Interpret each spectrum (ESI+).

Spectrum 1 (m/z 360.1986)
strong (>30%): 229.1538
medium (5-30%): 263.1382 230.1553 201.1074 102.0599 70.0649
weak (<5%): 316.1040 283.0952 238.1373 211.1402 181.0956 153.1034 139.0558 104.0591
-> Ion C16H30N3O4S+, likely [M+H]+ of C16H29N3O4S; structure open. This scan alone may not settle the call. Retention time: 136 s.
Ranked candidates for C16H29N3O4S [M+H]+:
Met-Pro-Leu, CSCCC(N)C(=O)N1CCCC1C(=O)NC(CC(C)C)C(=O)O (14%)
Met-Pro-Ile, CCC(C)C(NC(=O)C1CCCN1C(=O)C(N)CCSC)C(=O)O (12%)
other (74%)
Peaks:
263.1382 = C14H19N2O3+ loss of C2H11NOS
229.1538 = C11H21N2O3+
201.1074 = C9H17N2OS+
181.0956 = C9H13N2O2+
153.1034 = C8H13N2O+
70.0649 = C4H8N+

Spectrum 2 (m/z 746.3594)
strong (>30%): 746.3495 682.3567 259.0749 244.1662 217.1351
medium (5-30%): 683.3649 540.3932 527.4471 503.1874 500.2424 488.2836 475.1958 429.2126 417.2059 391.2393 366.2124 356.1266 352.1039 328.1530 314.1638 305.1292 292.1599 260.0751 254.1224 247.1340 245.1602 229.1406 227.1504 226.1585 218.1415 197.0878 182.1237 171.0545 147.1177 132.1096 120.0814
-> Ion C35H52N7O9S+, likely [M+H]+ of C35H51N7O9S; structure open. Retention time: 138 s.
Ranked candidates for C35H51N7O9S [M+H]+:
CS(=O)CCC(NC(=O)C1CCC(=O)N1)C(=O)N1CCCC1C(=O)NC(Cc1ccccc1)C(=O)N1CCCC1C(=O)NC(CCCCN)C(=O)O (in silico) (22%)
other (78%)
Peaks:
746.3495 = C35H52N7O9S+ (precursor)
540.3932 = C31H50N5O3+
245.1602 = C10H21N4O3+
244.1662 = C11H22N3O3+
229.1406 = C8H17N6O2+
227.1504 = C10H19N4O2+
226.1585 = C16H20N+
147.1177 = C11H15+
120.0814 = C8H10N+

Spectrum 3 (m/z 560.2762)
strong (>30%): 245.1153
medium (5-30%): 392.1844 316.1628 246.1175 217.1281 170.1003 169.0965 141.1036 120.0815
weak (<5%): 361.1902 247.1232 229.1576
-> Likely CC(N)C(=O)N1CCCC1C(=O)NC(Cc1ccccc1)C(=O)N1CCCC1C(=O)NC(CCC(=O)O)C(=O)O or a close isomer (C27H37N5O8, [M+H]+). Likely class: Polypeptides. Retention time: 138 s.
Ranked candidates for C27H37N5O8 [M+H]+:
CC(N)C(=O)N1CCCC1C(=O)NC(Cc1ccccc1)C(=O)N1CCCC1C(=O)NC(CCC(=O)O)C(=O)O (75%)
other (25%)
Peaks:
217.1281 = C8H17N4O3+
169.0965 = C8H13N2O2+
141.1036 = C7H13N2O+
120.0815 = C8H10N+

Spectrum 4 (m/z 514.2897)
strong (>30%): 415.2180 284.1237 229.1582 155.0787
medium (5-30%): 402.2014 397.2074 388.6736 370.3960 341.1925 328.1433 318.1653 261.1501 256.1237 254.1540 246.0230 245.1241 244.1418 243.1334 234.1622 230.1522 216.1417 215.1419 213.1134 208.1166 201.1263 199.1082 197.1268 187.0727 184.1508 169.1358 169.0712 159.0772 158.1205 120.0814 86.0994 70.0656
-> Ion C23H40N5O8+, likely [M+H]+ of C23H39N5O8; structure open. This scan alone may not settle the call. Retention time: 138 s.
Peaks:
415.2180 = C18H31N4O7+ loss of C5H9NO
397.2074 = C18H29N4O6+
328.1433 = C9H22N5O8+
284.1237 = C12H18N3O5+
261.1501 = C16H21O3+
256.1237 = C6H18N5O6+
254.1540 = C17H20NO+
245.1241 = C9H17N4O4+
243.1334 = C11H19N2O4+
234.1622 = C13H20N3O+
229.1582 = C16H21O+
215.1419 = C15H19O+
208.1166 = C8H18NO5+
201.1263 = C14H17O+
199.1082 = C9H15N2O3+
187.0727 = C7H11N2O4+
159.0772 = C6H11N2O3+
120.0814 = C8H10N+
70.0656 = C4H8N+

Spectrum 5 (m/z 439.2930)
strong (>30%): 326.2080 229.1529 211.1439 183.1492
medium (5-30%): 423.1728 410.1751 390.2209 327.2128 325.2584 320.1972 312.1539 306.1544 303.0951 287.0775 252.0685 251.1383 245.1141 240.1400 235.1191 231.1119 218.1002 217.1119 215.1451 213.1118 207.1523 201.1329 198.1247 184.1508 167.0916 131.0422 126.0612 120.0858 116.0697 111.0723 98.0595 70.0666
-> Tentative composition C22H39N4O5+. Retention time: 142 s.
Peaks:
325.2584 = C17H33N4O2+
320.1972 = C17H26N3O3+
312.1539 = C14H22N3O5+
251.1383 = C13H19N2O3+
245.1141 = C10H17N2O5+
240.1400 = C16H18NO+
235.1191 = C11H15N4O2+
231.1119 = C13H15N2O2+
229.1529 = C11H21N2O3+
215.1451 = C15H19O+
211.1439 = C11H19N2O2+
201.1329 = C8H17N4O2+
198.1247 = C9H16N3O2+
183.1492 = C10H19N2O+
116.0697 = C5H10NO2+
98.0595 = C5H8NO+
70.0666 = C4H8N+

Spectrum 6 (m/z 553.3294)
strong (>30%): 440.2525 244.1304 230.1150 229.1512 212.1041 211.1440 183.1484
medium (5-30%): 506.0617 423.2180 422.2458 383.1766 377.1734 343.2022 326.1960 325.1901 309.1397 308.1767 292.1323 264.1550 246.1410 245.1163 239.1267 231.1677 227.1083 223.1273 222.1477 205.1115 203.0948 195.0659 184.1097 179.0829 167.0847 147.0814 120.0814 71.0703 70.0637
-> Tentative composition C26H45N6O7+. Retention time: 142 s.
Peaks:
422.2458 = C25H32N3O3+
383.1766 = C18H27N2O7+
326.1960 = C17H28NO5+
325.1901 = C15H25N4O4+
309.1397 = C10H21N4O7+
264.1550 = C10H22N3O5+
231.1677 = C11H23N2O3+
222.1477 = C13H20NO2+
212.1041 = C9H14N3O3+
211.1440 = C11H19N2O2+
183.1484 = C10H19N2O+
179.0829 = C9H11N2O2+
167.0847 = C13H11+
147.0814 = C10H11O+
120.0814 = C8H10N+
70.0637 = C4H8N+

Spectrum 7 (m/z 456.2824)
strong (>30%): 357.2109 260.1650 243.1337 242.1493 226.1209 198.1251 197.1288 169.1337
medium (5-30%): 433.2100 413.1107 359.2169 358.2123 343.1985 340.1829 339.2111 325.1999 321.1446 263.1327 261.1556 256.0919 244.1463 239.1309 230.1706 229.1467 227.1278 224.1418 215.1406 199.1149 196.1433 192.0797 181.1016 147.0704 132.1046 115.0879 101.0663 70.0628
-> Tentative composition C21H38N5O6+. This scan alone may not settle the call. Retention time: 142 s.
Ranked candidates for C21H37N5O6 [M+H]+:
CC(C)CC(NC(=O)C(CCC(N)=O)NC(=O)C1CCCN1C(=O)C(N)C(C)C)C(=O)O (in silico) (8%)
CCC(C)C(NC(=O)C(CCC(N)=O)NC(=O)C1CCCN1C(=O)C(N)C(C)C)C(=O)O (in silico) (3%)
other (89%)
Peaks:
357.2109 = C16H29N4O5+ loss of C5H9NO
340.1829 = C16H26N3O5+
263.1327 = C9H19N4O5+
261.1556 = C10H21N4O4+
260.1650 = C16H22NO2+
256.0919 = C10H14N3O5+
244.1463 = C14H18N3O+
243.1337 = C11H19N2O4+
242.1493 = C11H20N3O3+
239.1309 = C14H15N4+
229.1467 = C13H17N4+
197.1288 = C10H17N2O2+
196.1433 = C10H18N3O+
192.0797 = C14H10N+
181.1016 = C14H13+
169.1337 = C9H17N2O+
115.0879 = C5H11N2O+

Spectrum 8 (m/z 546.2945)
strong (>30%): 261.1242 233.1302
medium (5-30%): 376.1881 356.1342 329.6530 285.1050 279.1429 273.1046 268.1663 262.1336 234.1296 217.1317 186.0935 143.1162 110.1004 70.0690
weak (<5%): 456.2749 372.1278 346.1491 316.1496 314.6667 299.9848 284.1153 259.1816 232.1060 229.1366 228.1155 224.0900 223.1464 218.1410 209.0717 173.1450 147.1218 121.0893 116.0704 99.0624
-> Tentatively CC(N)C(=O)NC(C(=O)N1CCCC1C(=O)NC(Cc1ccc(O)cc1)C(=O)N1CCCC1C(=O)O)C(C)C or a related isomer (C27H39N5O7, [M+H]+). This scan alone may not settle the call. Retention time: 142 s.
Ranked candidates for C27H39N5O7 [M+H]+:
CC(N)C(=O)NC(C(=O)N1CCCC1C(=O)NC(Cc1ccc(O)cc1)C(=O)N1CCCC1C(=O)O)C(C)C (55%)
other (45%)
Peaks:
372.1278 = C17H18N5O5+
356.1342 = C17H18N5O4+
346.1491 = C16H20N5O4+
316.1496 = C13H22N3O6+
273.1046 = C18H13N2O+
262.1336 = C17H16N3+
259.1816 = C16H23N2O+
234.1296 = C17H16N+
228.1155 = C13H14N3O+
209.0717 = C13H9N2O+
186.0935 = C12H12NO+

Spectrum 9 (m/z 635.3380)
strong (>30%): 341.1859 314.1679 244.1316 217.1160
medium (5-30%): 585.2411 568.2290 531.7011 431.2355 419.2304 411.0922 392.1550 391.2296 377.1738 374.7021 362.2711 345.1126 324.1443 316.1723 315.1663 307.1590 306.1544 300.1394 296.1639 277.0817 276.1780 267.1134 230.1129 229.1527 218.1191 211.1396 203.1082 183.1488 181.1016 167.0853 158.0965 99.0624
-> Tentative composition C30H47N6O9+. This scan alone may not settle the call. Retention time: 143 s.
Peaks:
411.0922 = C14H15N6O9+
392.1550 = C17H22N5O6+
362.2711 = C22H36NO3+
307.1590 = C11H23N4O6+
276.1780 = C13H26NO5+
267.1134 = C16H15N2O2+
230.1129 = C9H16N3O4+
229.1527 = C11H21N2O3+
211.1396 = C6H19N4O4+
203.1082 = C13H15O2+
183.1488 = C10H19N2O+
181.1016 = C14H13+
167.0853 = C13H11+
158.0965 = C11H12N+

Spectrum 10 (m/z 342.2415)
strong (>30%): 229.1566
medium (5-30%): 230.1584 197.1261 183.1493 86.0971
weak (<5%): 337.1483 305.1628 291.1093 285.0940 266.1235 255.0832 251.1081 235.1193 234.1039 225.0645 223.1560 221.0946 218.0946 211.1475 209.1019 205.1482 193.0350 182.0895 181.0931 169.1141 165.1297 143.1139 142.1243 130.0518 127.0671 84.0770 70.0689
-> Tentatively diprotin A, CCC(C)C(N)C(=O)N1CCCC1C(=O)NC(C(=O)O)C(C)CC or a related isomer (C17H31N3O4, [M+H]+). Likely class: Carboxylic acids and derivatives. Retention time: 144 s.
Ranked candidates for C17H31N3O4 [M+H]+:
diprotin A, CCC(C)C(N)C(=O)N1CCCC1C(=O)NC(C(=O)O)C(C)CC (34%)
other (66%)
Peaks:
197.1261 = C10H17N2O2+
183.1493 = C10H19N2O+
86.0971 = C5H12N+

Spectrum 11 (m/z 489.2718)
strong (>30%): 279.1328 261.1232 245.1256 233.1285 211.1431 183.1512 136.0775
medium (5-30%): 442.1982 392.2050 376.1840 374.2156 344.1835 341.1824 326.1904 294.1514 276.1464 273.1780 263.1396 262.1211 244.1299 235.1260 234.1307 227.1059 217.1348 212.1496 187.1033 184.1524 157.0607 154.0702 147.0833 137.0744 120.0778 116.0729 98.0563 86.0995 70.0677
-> Tentatively CC(C)CC(N)C(=O)N1CCCC1C(=O)NC(Cc1ccc(O)cc1)C(=O)N1CCCC1C(=O)O or a related isomer (C25H36N4O6, [M+H]+). Likely class: Polypeptides. Retention time: 145 s.
Ranked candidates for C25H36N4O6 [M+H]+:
CC(C)CC(N)C(=O)N1CCCC1C(=O)NC(Cc1ccc(O)cc1)C(=O)N1CCCC1C(=O)O (18%)
CCC(C)C(N)C(=O)N1CCCC1C(=O)NC(Cc1ccc(O)cc1)C(=O)N1CCCC1C(=O)O (in silico) (4%)
other (78%)
Peaks:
392.2050 = C21H30NO6+ loss of C4H7N3
376.1840 = C19H26N3O5+
326.1904 = C24H24N+
294.1514 = C19H20NO2+
273.1780 = C13H25N2O4+
263.1396 = C14H19N2O3+
261.1232 = C14H17N2O3+
244.1299 = C10H18N3O4+
235.1260 = C9H19N2O5+
233.1285 = C13H17N2O2+
227.1059 = C15H15O2+
217.1348 = C13H17N2O+
211.1431 = C11H19N2O2+
183.1512 = C10H19N2O+
157.0607 = C6H9N2O3+
154.0702 = C4H12NO5+
136.0775 = C8H10NO+
120.0778 = C3H10N3O2+

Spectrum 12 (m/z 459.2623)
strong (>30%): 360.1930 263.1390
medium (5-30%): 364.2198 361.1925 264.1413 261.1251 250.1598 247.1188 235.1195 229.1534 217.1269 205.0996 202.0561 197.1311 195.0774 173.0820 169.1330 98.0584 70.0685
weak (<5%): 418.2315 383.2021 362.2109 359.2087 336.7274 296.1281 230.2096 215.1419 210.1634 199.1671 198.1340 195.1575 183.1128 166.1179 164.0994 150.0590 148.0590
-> Tentative composition C24H35N4O5+. This scan alone may not settle the call. Retention time: 147 s.
Ranked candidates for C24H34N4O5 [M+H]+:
CC(C)C(N)C(=O)N1CCCC1C(=O)N1CCCC1C(=O)NC(Cc1ccccc1)C(=O)O (in silico) (7%)
CC(C)C(N)C(=O)N1CCCC1C(=O)NC(Cc1ccccc1)C(=O)N1CCCC1C(=O)O (in silico) (3%)
other (90%)
Peaks:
418.2315 = C22H32N3O5+ loss of C2H3N
364.2198 = C19H30N3O4+ loss of C5H5NO
361.1925 = C23H25N2O2+ loss of CH10N2O3
360.1930 = C19H26N3O4+ loss of C5H9NO
263.1390 = C14H19N2O3+
261.1251 = C14H17N2O3+
250.1598 = C18H20N+
247.1188 = C12H15N4O2+
235.1195 = C11H15N4O2+
229.1534 = C11H21N2O3+
217.1269 = C8H17N4O3+
205.0996 = C16H13+
197.1311 = C15H17+
195.0774 = C9H11N2O3+
169.1330 = C9H17N2O+
166.1179 = C5H16N3O3+

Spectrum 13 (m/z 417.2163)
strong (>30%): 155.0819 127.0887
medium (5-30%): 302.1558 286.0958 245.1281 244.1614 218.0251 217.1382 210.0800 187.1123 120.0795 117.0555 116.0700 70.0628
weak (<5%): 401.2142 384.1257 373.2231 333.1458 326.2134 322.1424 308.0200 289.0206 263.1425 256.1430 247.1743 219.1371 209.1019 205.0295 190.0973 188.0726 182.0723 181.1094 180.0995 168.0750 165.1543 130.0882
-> Tentative composition C21H29N4O5+. Retention time: 148 s.
Ranked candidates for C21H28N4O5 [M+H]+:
NC(Cc1ccccc1)C(=O)N1CCCC1C(=O)NCC(=O)N1CCCC1C(=O)O (22%)
NCC(=O)N1CCCC1C(=O)NC(Cc1ccccc1)C(=O)N1CCCC1C(=O)O (in silico) (3%)
other (75%)
Peaks:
333.1458 = C17H21N2O5+ loss of C4H8N2
286.0958 = C18H12N3O+
256.1430 = C15H18N3O+
247.1743 = C10H23N4O3+
245.1281 = C14H17N2O2+
219.1371 = C14H19O2+
209.1019 = C9H13N4O2+
190.0973 = C10H12N3O+
187.1123 = C13H15O+
182.0723 = C11H8N3+
181.1094 = C8H13N4O+
168.0750 = C7H10N3O2+
155.0819 = C7H11N2O2+
120.0795 = C8H10N+
117.0555 = C5H9O3+
116.0700 = C5H10NO2+

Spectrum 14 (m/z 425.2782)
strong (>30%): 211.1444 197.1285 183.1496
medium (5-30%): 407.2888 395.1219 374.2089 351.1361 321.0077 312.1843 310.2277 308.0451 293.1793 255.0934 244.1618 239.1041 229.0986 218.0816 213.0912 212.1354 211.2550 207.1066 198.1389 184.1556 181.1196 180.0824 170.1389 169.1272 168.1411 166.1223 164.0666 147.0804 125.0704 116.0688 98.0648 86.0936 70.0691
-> Ion C21H37N4O5+, likely [M+H]+ of C21H36N4O5; structure open. This scan alone may not settle the call. Retention time: 148 s.
Ranked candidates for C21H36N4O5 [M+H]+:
CC(C)CC(N)C(=O)N1CCCC1C(=O)NC(C(=O)N1CCCC1C(=O)O)C(C)C (in silico) (13%)
CCC(C)C(N)C(=O)N1CCCC1C(=O)NC(C(=O)N1CCCC1C(=O)O)C(C)C (in silico) (4%)
other (83%)
Peaks:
310.2277 = C20H28N3+
239.1041 = C11H15N2O4+
218.0816 = C12H12NO3+
213.0912 = C14H13O2+
211.1444 = C11H19N2O2+
207.1066 = C6H15N4O4+
197.1285 = C10H17N2O2+
183.1496 = C10H19N2O+
181.1196 = C6H17N2O4+
180.0824 = C13H10N+
166.1223 = C10H16NO+
164.0666 = C4H10N3O4+
147.0804 = C10H11O+
125.0704 = C6H9N2O+

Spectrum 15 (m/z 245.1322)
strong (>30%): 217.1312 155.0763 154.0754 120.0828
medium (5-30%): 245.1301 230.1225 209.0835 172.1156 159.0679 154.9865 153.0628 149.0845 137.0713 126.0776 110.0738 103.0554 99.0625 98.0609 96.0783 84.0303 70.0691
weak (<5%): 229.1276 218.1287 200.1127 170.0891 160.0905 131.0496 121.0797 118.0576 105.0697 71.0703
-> Ion C14H17N2O2+, likely [M+H]+ of C14H16N2O2; structure open. Retention time: 150 s.
Peaks:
245.1301 = C14H17N2O2+ (precursor)
217.1312 = C13H17N2O+ loss of CO
137.0713 = C7H9N2O+
131.0496 = C9H7O+
105.0697 = C8H9+
103.0554 = C8H7+
98.0609 = C5H8NO+

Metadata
Organism or sample type: Pseudomonas aeruginosa
Instrument: microTOF LC
Sample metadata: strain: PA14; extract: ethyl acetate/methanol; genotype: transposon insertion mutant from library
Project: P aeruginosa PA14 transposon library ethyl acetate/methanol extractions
Keywords: proteomics
